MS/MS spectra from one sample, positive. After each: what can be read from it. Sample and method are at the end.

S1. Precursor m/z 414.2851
{"ions": [[87.0441,25,"C4H7O2+"],[95.0856,7,"C7H11+"],[107.0857,7,"C8H11+"],[109.1013,7,"C8H13+"],[121.0648,27,"C8H9O+"],[133.1013,6,"C10H13+"],[163.0760,6,"C10H11O2+"],[167.0710,7,"C9H11O3+"],[177.1273,15,"C12H17O+"],[195.1019,6,"C11H15O3+"],[207.1017,100,"C12H15O3+"],[263.1646,9],[313.1647,30,"C16H25O6+"],[414.2838,26,"precursor"]]}
ID: Likely formula C22H36O6 ([M+NH4]+, ion C22H40NO6+). (p = 0.74). Eluted at 8.9 min.

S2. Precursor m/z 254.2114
{"ions": [[81.0700,29,"C6H9+"],[83.0857,17,"C6H11+"],[95.0856,45,"C7H11+"],[107.0855,22,"C8H11+"],[109.1014,34,"C8H13+"],[121.1014,28,"C9H13+"],[135.1168,27,"C10H15+"],[176.1515,17],[190.1676,41],[208.2062,41,"C14H26N+"],[218.1620,34],[236.1362,28],[236.1725,48],[254.2120,100,"precursor"]]}
ID: Ion formula C15H28NO2+; adduct and structure open. (p = 0.98). Eluted at 8.9 min.

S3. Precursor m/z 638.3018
{"ions": [[87.0442,28,"C4H7O2+"],[105.0548,4,"C4H9O3+"],[155.0704,100,"C8H11O3+"],[173.0810,17,"C8H13O4+"],[191.0915,7,"C8H15O5+"],[241.1073,12,"C12H17O5+"],[259.1179,24,"C12H19O6+"],[277.1284,6,"C12H21O7+"],[345.1547,13,"C16H25O8+"],[363.1653,5,"C16H27O9+"]]}
ID: [M+NH4]+ of C28H44O15, probably CC(O)CC(=O)OC(C)CC(=O)OC(C)CC(=O)OC(C)CC(=O)OC(C)CC(=O)OC(C)CC(=O)OC(C)CC(=O)O. (p = 0.75). Eluted at 8.9 min.
Candidates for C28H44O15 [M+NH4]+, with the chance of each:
  CC(O)CC(=O)OC(C)CC(=O)OC(C)CC(=O)OC(C)CC(=O)OC(C)CC(=O)OC(C)CC(=O)OC(C)CC(=O)O 0.75
  something else 0.25

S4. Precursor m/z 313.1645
{"ions": [[87.0442,58,"C4H7O2+"],[121.0648,100,"C8H9O+"],[207.1016,54,"C12H15O3+"]]}
ID: Likely formula C16H24O6 ([M+H]+, ion C16H25O6+). (p = 0.85). Eluted at 8.9 min.
Candidates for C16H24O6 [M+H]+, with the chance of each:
  COc1ccc(CCC(=O)OCCOCCOCCO)cc1 (in silico) 0.16
  something else 0.84

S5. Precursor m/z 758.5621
{"ions": [[84.0809,5,"C5H10N+"],[86.0966,4,"C5H12N+"],[89.0598,8,"C4H9O2+"],[99.0443,4,"C5H7O2+"],[114.0913,6,"C6H12NO+"],[212.2366,4,"C14H30N+"],[238.2530,7,"C16H32N+"],[240.2684,11,"C16H34N+"],[388.3416,10,"C22H46NO4+"],[432.3688,17,"C24H50NO5+"],[476.3951,27,"C26H54NO6+"],[520.4210,24,"C28H58NO7+"],[564.4466,10,"C30H62NO8+"],[758.5624,100,"precursor"]]}
ID: Tentative composition C38H80NO13+. (p = 0.58). Eluted at 9.0 min.
Candidates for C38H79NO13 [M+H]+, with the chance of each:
  CCCCCCCCCCCCN(CCOCCOCCOCCOCCO)CCOCCOCCOCCOCCOCCOCCOCCO (in silico) 0.09
  CCCCCCCCCCCCN(CCOCCOCCOCCOCCOCCO)CCOCCOCCOCCOCCOCCOCCO (in silico) 0.05
  something else 0.86

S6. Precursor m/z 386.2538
{"ions": [[87.0441,36,"C4H7O2+"],[121.0648,30,"C8H9O+"],[163.0754,10,"C10H11O2+"],[177.1274,49,"C12H17O+"],[207.1017,100,"C12H15O3+"],[263.1643,19],[313.1646,15,"C16H25O6+"]]}
ID: [M+NH4]+ of C20H32O6, probably Cc1cc(CCC(=O)OCCOCCOCCO)cc(C(C)(C)C)c1O. (p = 0.80). Eluted at 9.0 min.
Candidates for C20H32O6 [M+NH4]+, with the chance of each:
  Cc1cc(CCC(=O)OCCOCCOCCO)cc(C(C)(C)C)c1O 0.80
  something else 0.20

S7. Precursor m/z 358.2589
{"ions": [[81.0702,15,"C6H9+"],[85.0286,45,"C4H5O2+"],[93.0701,21,"C7H9+"],[95.0857,16,"C7H11+"],[107.0852,18,"C8H11+"],[109.1011,19,"C8H13+"],[121.1012,15,"C9H13+"],[133.1014,19,"C10H13+"],[137.0597,33,"C8H9O2+"],[145.1013,13,"C11H13+"],[263.1650,13,"C16H23O3+"],[277.1805,100,"C17H25O3+"],[295.1915,57,"C17H27O4+"],[305.2110,15,"C19H29O3+"]]}
ID: Likely formula C19H32O5 ([M+NH4]+, ion C19H36NO5+). (p = 0.89). Eluted at 9.0 min.

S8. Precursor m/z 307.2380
{"ions": [[175.0754,8],[225.0434,7],[233.0809,18],[261.2328,23,"C17H29N2+"],[269.0333,4],[289.1786,5],[289.2276,100,"C18H29N2O+"],[307.2381,55,"precursor"]]}
ID: Likely formula C18H30N2O2 ([M+H]+, ion C18H31N2O2+). (p = 0.70). Eluted at 9.1 min.

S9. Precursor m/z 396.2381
{"ions": [[89.0598,31],[101.0598,30,"C5H9O2+"],[117.0911,100,"C6H13O2+"],[143.0856,45,"C11H11+"],[171.1169,23,"C13H15+"],[195.1223,12,"C8H19O5+"],[199.1115,14,"C14H15O+"],[215.1068,11,"C14H15O2+"],[227.1067,65],[271.1332,22],[315.1955,11,"C20H27O3+"],[360.3112,14],[361.2013,36,"C21H29O5+"],[379.2133,12]]}
ID: Likely formula C21H30O6 ([M+NH4]+, ion C21H34NO6+). (p = 0.88). Eluted at 9.1 min.

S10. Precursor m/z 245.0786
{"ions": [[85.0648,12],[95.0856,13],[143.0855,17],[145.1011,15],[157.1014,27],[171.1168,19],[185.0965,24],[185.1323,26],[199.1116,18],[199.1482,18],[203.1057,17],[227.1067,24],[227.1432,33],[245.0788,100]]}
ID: Tentative composition C12H14NaO4+. Eluted at 9.1 min.

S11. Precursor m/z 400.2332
{"ions": [[87.0442,34,"C4H7O2+"],[121.0649,31,"C8H9O+"],[163.0756,11,"C10H11O2+"],[177.1276,40,"C12H17O+"],[207.1018,100,"C12H15O3+"],[219.1380,8,"C14H19O2+"],[263.1643,17,"C16H23O3+"]]}
ID: Likely formula C20H30O7 ([M+NH4]+, ion C20H34NO7+). (p = 0.76). Eluted at 9.1 min.
Candidates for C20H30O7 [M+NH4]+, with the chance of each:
  Cc1cc(CCC(=O)OCCOCCOCC(=O)O)cc(C(C)(C)C)c1O (in silico) 0.10
  something else 0.90

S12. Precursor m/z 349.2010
{"ions": [[81.0701,34,"C6H9+"],[95.0855,39,"C7H11+"],[107.0856,38,"C8H11+"],[109.1014,30,"C8H13+"],[119.0855,27,"C9H11+"],[121.1013,38,"C9H13+"],[133.1013,29,"C10H13+"],[159.1172,29,"C12H15+"],[285.1860,35,"C19H25O2+"],[296.2308,48],[313.1800,32,"C20H25O3+"],[331.1904,45,"C20H27O4+"],[332.1931,27],[349.1999,100,"precursor"]]}
ID: Likely formula C20H28O5 ([M+H]+, ion C20H29O5+). (p = 0.85). Eluted at 9.1 min.

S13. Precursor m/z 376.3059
{"ions": [[81.0700,20,"C6H9+"],[83.0493,61,"C5H7O+"],[85.0650,24,"C5H9O+"],[93.0697,21,"C7H9+"],[95.0855,24,"C7H11+"],[109.1012,23,"C8H13+"],[121.1011,32,"C9H13+"],[133.1010,20,"C10H13+"],[155.0703,29,"C8H11O3+"],[208.0969,21],[277.2164,34,"C18H29O2+"],[295.2272,100,"C18H31O3+"],[341.1750,32],[359.1860,34]]}
ID: Tentative composition C20H42NO5+. (p = 0.52). Eluted at 9.2 min.

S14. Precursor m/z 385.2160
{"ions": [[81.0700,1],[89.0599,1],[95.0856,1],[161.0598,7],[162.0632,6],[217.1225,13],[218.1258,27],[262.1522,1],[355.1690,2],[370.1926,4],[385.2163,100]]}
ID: Formula candidates: C19H33N2O4S+, score 0.34. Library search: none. Eluted at 9.2 min.

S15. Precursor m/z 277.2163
{"ions": [[83.0857,29,"C6H11+"],[93.0700,16,"C7H9+"],[165.0911,24,"C10H13O2+"],[189.0911,23],[189.1273,17,"C13H17O+"],[203.1068,20],[213.1275,16],[215.1071,22],[217.1225,40],[231.1382,92],[235.1694,100,"C15H23O2+"],[241.1225,31],[259.1333,68],[277.2162,24,"precursor"]]}
ID: Ion formula C18H29O2+; adduct and structure open. This scan alone may not settle the call. (p = 0.98). Eluted at 9.2 min.

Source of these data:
Source given for the study: environmental samples
MS platform: Q Exactive
Study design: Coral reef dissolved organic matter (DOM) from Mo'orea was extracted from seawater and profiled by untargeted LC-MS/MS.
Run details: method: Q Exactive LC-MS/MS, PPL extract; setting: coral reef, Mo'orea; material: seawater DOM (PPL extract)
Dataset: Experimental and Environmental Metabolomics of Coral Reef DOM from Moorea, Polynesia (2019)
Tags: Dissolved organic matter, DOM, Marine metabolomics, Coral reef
